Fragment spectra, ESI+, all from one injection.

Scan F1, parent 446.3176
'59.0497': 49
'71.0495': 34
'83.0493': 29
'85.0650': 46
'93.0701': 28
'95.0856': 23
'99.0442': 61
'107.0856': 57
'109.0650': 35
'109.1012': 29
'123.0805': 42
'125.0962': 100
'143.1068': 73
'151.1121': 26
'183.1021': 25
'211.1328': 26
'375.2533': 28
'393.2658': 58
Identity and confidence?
By mass alone: 151.1121 C10H15O+, 109.1012 C8H13+, 107.0856 C8H11+, 95.0856 C7H11+, 93.0701 C7H9+, 85.0650 C5H9O+, 71.0495 C4H7O+, 59.0497 C3H7O+. No formula scored well. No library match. RT 3.6 min.

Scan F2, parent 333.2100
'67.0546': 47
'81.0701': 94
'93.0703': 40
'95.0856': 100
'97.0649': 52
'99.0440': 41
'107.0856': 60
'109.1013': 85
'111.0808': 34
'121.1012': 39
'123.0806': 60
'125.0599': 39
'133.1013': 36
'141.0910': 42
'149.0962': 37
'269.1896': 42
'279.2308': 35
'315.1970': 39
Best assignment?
Formula candidates: C17H33O4S+, score 0.80. Top candidate: [M+H]+ of C17H32O4S. Assuming C17H33O4S+: fragments: 149.0962 C10H13O+, 141.0910 C8H13O2+, 125.0599 C7H9O2+, 111.0808 C7H11O+, 109.1013 C8H13+, 107.0856 C8H11+, 99.0440 C5H7O2+, 97.0649 C6H9O+, 95.0856 C7H11+, 93.0703 C7H9+, 81.0701 C6H9+, 67.0546 C5H7+. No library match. RT 3.6 min.

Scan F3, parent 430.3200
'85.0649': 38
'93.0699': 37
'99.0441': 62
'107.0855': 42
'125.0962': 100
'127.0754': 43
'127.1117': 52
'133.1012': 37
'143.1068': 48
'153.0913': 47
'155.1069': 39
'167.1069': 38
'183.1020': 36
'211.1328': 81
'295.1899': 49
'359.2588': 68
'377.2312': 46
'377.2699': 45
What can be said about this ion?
Ion C23H44NO6+, likely [M+NH4]+ of C23H40O6; structure open. RT 3.6 min.
Peak assignments: 85.0649 C5H9O+; 93.0699 C7H9+; 99.0441 C5H7O2+; 107.0855 C8H11+; 127.0754 C7H11O2+; 127.1117 C8H15O+; 143.1068 C8H15O2+; 153.0913 C9H13O2+; 155.1069 C9H15O2+; 167.1069 C10H15O2+; 183.1020 C10H15O3+; 211.1328 C12H19O3+; 359.2588 C23H35O3+ (loss of H9NO3); 377.2699 C23H37O4+ (loss of 2 H2O + NH3)

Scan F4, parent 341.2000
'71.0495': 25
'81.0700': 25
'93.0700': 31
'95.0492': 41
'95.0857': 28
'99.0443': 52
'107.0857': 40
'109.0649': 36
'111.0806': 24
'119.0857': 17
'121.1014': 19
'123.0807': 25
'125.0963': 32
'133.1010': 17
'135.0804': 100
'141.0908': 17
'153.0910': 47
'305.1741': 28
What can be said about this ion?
By mass alone: 119.0857 C9H11+, 107.0857 C8H11+, 95.0857 C7H11+, 93.0700 C7H9+, 81.0700 C6H9+, 71.0495 C4H7O+. No formula scored well. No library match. RT 3.6 min.

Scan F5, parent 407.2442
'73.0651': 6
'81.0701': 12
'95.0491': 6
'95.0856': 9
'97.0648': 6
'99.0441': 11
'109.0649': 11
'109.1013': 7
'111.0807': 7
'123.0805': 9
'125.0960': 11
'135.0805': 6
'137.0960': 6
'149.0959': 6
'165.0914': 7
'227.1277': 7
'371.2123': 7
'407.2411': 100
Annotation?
Formula candidates: C23H35O6+, score 0.67; C24H31N4O2+, score 0.31. Top candidate: [M+H]+ of C23H34O6. Assuming C23H35O6+: assigned ions: 227.1277 C12H19O4+, 165.0914 C10H13O2+, 149.0959 C10H13O+, 137.0960 C9H13O+, 135.0805 C9H11O+, 111.0807 C7H11O+, 109.1013 C8H13+, 109.0649 C7H9O+, 99.0441 C5H7O2+, 97.0648 C6H9O+, 95.0856 C7H11+, 95.0491 C6H7O+, 81.0701 C6H9+, 73.0651 C4H9O+. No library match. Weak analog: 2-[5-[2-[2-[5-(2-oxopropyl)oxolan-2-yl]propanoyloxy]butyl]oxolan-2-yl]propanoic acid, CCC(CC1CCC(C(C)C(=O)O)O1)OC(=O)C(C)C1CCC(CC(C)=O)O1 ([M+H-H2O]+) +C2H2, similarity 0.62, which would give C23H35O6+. RT 3.6 min.

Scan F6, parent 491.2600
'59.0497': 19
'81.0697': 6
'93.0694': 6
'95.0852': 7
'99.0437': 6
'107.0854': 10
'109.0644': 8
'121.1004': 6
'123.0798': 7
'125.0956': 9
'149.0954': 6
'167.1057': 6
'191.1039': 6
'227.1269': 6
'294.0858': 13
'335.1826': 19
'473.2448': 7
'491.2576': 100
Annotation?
By mass alone: 107.0854 C8H11+, 95.0852 C7H11+, 93.0694 C7H9+, 81.0697 C6H9+, 59.0497 C3H7O+. No formula scored well. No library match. RT 3.6 min.

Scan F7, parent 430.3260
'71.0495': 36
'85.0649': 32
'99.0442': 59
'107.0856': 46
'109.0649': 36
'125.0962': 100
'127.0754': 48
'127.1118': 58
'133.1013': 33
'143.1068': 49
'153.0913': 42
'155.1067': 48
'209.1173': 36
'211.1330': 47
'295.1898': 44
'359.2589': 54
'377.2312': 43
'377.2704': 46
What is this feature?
By mass alone: 107.0856 C8H11+, 71.0495 C4H7O+. No formula scored well. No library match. RT 3.6 min.

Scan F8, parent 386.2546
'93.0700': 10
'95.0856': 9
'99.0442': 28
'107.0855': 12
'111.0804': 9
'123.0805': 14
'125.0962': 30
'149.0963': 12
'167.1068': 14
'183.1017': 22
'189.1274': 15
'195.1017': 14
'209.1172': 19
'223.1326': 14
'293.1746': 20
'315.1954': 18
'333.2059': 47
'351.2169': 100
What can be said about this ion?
Tentative composition C20H36NO6+. RT 3.7 min.
Peak assignments: 93.0700 C7H9+; 95.0856 C7H11+; 99.0442 C5H7O2+; 107.0855 C8H11+; 111.0804 C7H11O+; 149.0963 C10H13O+; 167.1068 C10H15O2+; 183.1017 C10H15O3+; 189.1274 C13H17O+; 195.1017 C11H15O3+; 209.1172 C12H17O3+; 223.1326 C13H19O3+; 293.1746 C17H25O4+ (loss of C3H11NO2); 315.1954 C20H27O3+ (loss of H9NO3); 333.2059 C20H29O4+ (loss of 2 H2O + NH3); 351.2169 C20H31O5+ (loss of H2O + NH3)

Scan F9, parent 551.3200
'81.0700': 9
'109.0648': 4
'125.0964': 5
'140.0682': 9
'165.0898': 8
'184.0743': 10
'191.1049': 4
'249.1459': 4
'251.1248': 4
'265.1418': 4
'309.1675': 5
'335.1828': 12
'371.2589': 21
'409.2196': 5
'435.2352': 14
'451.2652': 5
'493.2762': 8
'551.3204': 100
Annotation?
Neutral losses: C6H12O6 to 371.2589. By mass alone: 81.0700 C6H9+. No formula scored well. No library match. RT 3.7 min.

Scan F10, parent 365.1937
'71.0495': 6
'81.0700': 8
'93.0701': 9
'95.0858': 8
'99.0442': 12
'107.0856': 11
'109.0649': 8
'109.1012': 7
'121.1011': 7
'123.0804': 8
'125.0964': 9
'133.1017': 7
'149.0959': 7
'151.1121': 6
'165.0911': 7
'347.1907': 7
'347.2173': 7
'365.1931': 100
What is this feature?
By mass alone: 151.1121 C10H15O+, 109.1012 C8H13+, 107.0856 C8H11+, 95.0858 C7H11+, 93.0701 C7H9+, 81.0700 C6H9+, 71.0495 C4H7O+. Formula candidates: C20H29O6+, score 0.17. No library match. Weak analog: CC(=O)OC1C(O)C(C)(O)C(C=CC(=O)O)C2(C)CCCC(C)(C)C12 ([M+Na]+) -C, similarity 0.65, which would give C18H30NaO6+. RT 3.7 min.

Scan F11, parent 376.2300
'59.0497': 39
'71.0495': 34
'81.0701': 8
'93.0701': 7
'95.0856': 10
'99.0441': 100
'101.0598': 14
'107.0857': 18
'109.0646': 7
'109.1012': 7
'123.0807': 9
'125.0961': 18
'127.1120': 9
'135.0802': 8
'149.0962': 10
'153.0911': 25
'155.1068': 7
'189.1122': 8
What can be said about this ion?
By mass alone: 109.1012 C8H13+, 107.0857 C8H11+, 95.0856 C7H11+, 93.0701 C7H9+, 81.0701 C6H9+, 71.0495 C4H7O+, 59.0497 C3H7O+. Formula candidates: C22H34NO2S+, score 0.31. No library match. RT 3.7 min.

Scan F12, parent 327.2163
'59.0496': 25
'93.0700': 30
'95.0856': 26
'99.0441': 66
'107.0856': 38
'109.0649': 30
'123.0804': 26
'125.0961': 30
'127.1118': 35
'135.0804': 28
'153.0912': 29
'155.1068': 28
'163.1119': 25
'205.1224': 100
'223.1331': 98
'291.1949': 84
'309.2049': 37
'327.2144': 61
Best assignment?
Neutral losses: H2O to 309.2049, 2 H2O to 291.1949. Formula candidates: C18H31O5+, score 0.92. Assuming C18H31O5+: fragments: 309.2049 C18H29O4+, 291.1949 C18H27O3+, 223.1331 C13H19O3+, 163.1119 C11H15O+, 155.1068 C9H15O2+, 153.0912 C9H13O2+, 135.0804 C9H11O+, 127.1118 C8H15O+, 109.0649 C7H9O+, 107.0856 C8H11+, 99.0441 C5H7O2+, 95.0856 C7H11+, 93.0700 C7H9+, 59.0496 C3H7O+. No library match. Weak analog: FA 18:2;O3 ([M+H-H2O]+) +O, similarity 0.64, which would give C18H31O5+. RT 3.7 min.

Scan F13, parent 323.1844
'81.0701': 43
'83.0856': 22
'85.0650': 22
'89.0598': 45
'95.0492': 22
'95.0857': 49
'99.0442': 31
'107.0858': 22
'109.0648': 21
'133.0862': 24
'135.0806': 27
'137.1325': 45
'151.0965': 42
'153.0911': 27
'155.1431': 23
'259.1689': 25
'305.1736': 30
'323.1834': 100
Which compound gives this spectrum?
Ion formula C18H27O5+; adduct and structure open. This scan alone may not settle the call. RT 3.7 min.
Peak assignments: 81.0701 C6H9+; 83.0856 C6H11+; 85.0650 C5H9O+; 95.0492 C6H7O+; 95.0857 C7H11+; 99.0442 C5H7O2+; 107.0858 C8H11+; 109.0648 C7H9O+; 135.0806 C9H11O+; 137.1325 C10H17+; 151.0965 C6H15O4+; 153.0911 C9H13O2+; 155.1431 C10H19O+; 259.1689 C17H23O2+ (loss of CH2O2 + H2O); 305.1736 C18H25O4+ (loss of H2O); 323.1834 C18H27O5+ (precursor)

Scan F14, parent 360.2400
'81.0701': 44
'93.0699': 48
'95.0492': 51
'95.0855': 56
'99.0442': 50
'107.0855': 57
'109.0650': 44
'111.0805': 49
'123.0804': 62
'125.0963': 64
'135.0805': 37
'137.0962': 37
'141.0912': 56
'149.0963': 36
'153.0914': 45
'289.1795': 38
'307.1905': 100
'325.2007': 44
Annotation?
Ion C18H34NO6+, likely [M+NH4]+ of C18H30O6; structure open. RT 3.7 min.
Peak assignments: 81.0701 C6H9+; 93.0699 C7H9+; 95.0492 C6H7O+; 95.0855 C7H11+; 99.0442 C5H7O2+; 107.0855 C8H11+; 109.0650 C7H9O+; 111.0805 C7H11O+; 135.0805 C9H11O+; 137.0962 C9H13O+; 141.0912 C8H13O2+; 149.0963 C10H13O+; 153.0914 C9H13O2+; 289.1795 C18H25O3+ (loss of H9NO3); 307.1905 C18H27O4+ (loss of 2 H2O + NH3); 325.2007 C18H29O5+ (loss of H2O + NH3)

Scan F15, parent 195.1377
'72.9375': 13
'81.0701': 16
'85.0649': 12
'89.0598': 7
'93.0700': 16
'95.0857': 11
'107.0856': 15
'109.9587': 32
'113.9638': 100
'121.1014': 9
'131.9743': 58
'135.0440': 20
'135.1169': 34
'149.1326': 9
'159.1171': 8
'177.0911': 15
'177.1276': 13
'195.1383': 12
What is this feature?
Ion C12H19O2+, likely [M+H]+ of C12H18O2; structure open. Some main peaks are unassigned, so the spectrum may be mixed. RT 3.7 min.

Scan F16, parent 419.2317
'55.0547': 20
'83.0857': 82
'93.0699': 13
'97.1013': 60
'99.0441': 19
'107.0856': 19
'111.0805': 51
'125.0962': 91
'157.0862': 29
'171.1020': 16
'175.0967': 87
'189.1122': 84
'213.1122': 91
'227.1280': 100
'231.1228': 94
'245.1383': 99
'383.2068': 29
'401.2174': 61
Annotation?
By mass alone: 157.0862 C8H13O3+, 107.0856 C8H11+, 97.1013 C7H13+, 93.0699 C7H9+, 83.0857 C6H11+, 55.0547 C4H7+. Formula candidates: C18H35N4O5S+, score 0.13. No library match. RT 3.7 min.

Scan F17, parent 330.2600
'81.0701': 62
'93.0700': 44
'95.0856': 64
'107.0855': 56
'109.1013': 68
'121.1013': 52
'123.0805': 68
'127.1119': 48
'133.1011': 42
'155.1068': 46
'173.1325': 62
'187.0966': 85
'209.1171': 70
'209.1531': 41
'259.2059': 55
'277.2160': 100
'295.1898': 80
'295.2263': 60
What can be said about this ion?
By mass alone: 109.1013 C8H13+, 107.0855 C8H11+, 95.0856 C7H11+, 93.0700 C7H9+, 81.0701 C6H9+. No formula scored well. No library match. RT 3.7 min.

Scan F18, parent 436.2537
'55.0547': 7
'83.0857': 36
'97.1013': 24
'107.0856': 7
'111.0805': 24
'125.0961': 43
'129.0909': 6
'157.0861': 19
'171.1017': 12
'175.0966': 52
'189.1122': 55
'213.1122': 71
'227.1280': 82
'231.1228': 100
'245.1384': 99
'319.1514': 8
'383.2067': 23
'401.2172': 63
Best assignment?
Tentative composition C20H38NO9+. RT 3.7 min.
Peak assignments: 55.0547 C4H7+; 83.0857 C6H11+; 97.1013 C7H13+; 107.0856 C8H11+; 111.0805 C7H11O+; 129.0909 C7H13O2+; 157.0861 C8H13O3+; 171.1017 C9H15O3+; 175.0966 C8H15O4+; 189.1122 C9H17O4+; 213.1122 C11H17O4+; 227.1280 C12H19O4+; 231.1228 C11H19O5+; 245.1384 C12H21O5+; 383.2067 C20H31O7+ (loss of 2 H2O + NH3); 401.2172 C20H33O8+ (loss of H2O + NH3)

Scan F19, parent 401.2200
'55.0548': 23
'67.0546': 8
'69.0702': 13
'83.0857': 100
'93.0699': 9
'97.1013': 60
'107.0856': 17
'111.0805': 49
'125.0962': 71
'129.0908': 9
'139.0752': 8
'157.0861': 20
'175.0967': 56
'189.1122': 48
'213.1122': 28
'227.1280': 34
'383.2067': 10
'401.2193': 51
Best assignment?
Tentative composition C20H33O8+. RT 3.7 min.
Peak assignments: 55.0548 C4H7+; 67.0546 C5H7+; 69.0702 C5H9+; 83.0857 C6H11+; 93.0699 C7H9+; 97.1013 C7H13+; 107.0856 C8H11+; 111.0805 C7H11O+; 129.0908 C7H13O2+; 139.0752 C8H11O2+; 157.0861 C8H13O3+; 175.0967 C8H15O4+; 189.1122 C9H17O4+; 213.1122 C11H17O4+; 227.1280 C12H19O4+; 383.2067 C20H31O7+ (loss of H2O); 401.2193 C20H33O8+ (precursor)

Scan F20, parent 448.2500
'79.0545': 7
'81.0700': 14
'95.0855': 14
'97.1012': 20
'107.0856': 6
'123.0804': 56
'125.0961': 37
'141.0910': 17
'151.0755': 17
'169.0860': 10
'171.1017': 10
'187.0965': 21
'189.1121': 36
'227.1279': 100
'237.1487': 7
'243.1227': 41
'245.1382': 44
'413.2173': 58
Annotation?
By mass alone: 107.0856 C8H11+, 97.1012 C7H13+, 95.0855 C7H11+, 81.0700 C6H9+, 79.0545 C6H7+. No formula scored well. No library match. RT 3.7 min.

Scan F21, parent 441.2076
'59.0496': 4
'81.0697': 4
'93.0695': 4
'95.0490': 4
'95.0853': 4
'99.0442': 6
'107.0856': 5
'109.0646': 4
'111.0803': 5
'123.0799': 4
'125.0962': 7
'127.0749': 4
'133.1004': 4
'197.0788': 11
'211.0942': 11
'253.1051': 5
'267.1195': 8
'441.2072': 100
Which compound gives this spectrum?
Tentative composition C20H34NaO9+. RT 3.7 min.
Peak assignments: 59.0496 C3H7O+; 81.0697 C6H9+; 93.0695 C7H9+; 95.0490 C6H7O+; 95.0853 C7H11+; 99.0442 C5H7O2+; 107.0856 C8H11+; 109.0646 C7H9O+; 111.0803 C7H11O+; 127.0749 C7H11O2+; 197.0788 C8H14NaO4+; 211.0942 C9H16NaO4+; 253.1051 C11H18NaO5+; 267.1195 C12H20NaO5+; 441.2072 C20H34NaO9+ (precursor)

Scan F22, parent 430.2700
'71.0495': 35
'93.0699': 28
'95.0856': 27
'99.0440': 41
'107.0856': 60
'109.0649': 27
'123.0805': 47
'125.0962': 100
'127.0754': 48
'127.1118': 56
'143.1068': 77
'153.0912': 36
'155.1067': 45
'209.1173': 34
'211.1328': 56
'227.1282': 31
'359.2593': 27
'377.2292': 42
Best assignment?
Tentative composition C24H36N3O4+. This scan alone may not settle the call. RT 3.7 min.
Peak assignments: 71.0495 C4H7O+; 93.0699 C7H9+; 95.0856 C7H11+; 99.0440 C5H7O2+; 107.0856 C8H11+; 109.0649 C7H9O+; 127.0754 C7H11O2+; 127.1118 C8H15O+; 143.1068 C8H15O2+; 153.0912 C9H13O2+; 155.1067 C9H15O2+; 209.1173 C12H17O3+; 211.1328 C12H19O3+; 227.1282 C12H19O4+; 359.2593 C23H35O3+ (loss of CHN3O); 377.2292 C20H31N3O4+•

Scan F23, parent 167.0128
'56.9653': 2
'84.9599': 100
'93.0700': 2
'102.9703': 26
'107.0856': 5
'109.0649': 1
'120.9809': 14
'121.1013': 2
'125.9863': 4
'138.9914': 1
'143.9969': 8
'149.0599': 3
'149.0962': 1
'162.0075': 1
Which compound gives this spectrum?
Reads as inorganic or metal-containing ion. RT 3.7 min.

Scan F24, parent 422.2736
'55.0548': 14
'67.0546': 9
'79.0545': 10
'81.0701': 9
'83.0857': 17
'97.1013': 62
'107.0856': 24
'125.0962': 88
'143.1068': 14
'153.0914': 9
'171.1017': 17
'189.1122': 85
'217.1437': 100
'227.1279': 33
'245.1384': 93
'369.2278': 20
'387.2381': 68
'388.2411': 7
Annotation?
Tentative composition C20H40NO8+. RT 3.7 min.
Peak assignments: 55.0548 C4H7+; 67.0546 C5H7+; 79.0545 C6H7+; 81.0701 C6H9+; 83.0857 C6H11+; 97.1013 C7H13+; 107.0856 C8H11+; 143.1068 C8H15O2+; 153.0914 C9H13O2+; 171.1017 C9H15O3+; 189.1122 C9H17O4+; 217.1437 C11H21O4+; 227.1279 C12H19O4+; 245.1384 C12H21O5+; 369.2278 C20H33O6+ (loss of 2 H2O + NH3); 387.2381 C20H35O7+ (loss of H2O + NH3)

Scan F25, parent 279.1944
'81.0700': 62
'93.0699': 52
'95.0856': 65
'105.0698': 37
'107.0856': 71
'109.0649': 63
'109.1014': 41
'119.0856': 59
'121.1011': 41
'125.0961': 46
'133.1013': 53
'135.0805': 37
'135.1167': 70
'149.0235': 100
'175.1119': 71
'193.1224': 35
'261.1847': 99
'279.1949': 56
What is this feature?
Ion formula C17H27O3+; adduct and structure open. RT 3.7 min.
Peak assignments: 81.0700 C6H9+; 93.0699 C7H9+; 95.0856 C7H11+; 105.0698 C8H9+; 107.0856 C8H11+; 109.0649 C7H9O+; 109.1014 C8H13+; 119.0856 C9H11+; 135.0805 C9H11O+; 135.1167 C10H15+; 175.1119 C12H15O+; 193.1224 C12H17O2+ (loss of C5H10O); 261.1847 C17H25O2+ (loss of H2O); 279.1949 C17H27O3+ (precursor)

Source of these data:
Organism or sample type: Homo sapiens
Acquired on: Q Exactive
Method: C18 positive ESI, Q Exactive
Material: vagina
Clinical group: healthy
Extract: ethanol-water (9:1)
Title: Amerindians UrbanizationGradient
MassIVE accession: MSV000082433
